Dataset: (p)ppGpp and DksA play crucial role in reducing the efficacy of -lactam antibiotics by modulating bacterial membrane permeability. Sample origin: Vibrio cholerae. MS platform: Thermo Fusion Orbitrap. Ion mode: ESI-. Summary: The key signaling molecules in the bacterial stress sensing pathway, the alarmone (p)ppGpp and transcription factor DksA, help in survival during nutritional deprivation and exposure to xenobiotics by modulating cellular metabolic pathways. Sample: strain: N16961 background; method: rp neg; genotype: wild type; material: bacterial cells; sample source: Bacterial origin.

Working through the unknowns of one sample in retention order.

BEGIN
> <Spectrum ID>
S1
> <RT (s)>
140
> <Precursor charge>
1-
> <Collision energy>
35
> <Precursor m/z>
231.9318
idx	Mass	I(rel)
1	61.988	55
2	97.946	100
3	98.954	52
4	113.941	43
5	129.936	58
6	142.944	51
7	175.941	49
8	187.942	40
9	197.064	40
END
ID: Likely inorganic or metal-containing ion. Estimated probability 0.80.

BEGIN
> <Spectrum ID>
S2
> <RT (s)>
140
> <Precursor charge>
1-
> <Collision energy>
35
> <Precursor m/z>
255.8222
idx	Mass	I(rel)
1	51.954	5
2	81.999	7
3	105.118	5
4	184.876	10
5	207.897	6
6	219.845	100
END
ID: Likely inorganic or metal-containing ion. Estimated probability 0.65.

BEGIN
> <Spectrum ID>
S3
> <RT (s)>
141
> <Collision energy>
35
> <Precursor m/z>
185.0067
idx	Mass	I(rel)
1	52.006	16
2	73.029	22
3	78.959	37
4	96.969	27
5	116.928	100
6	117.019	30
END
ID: The ion is C5H6NaO6-. Another ion of the same compound would help confirm this. Some main peaks are unassigned, so the spectrum may be mixed. The spectrum may be mixed.
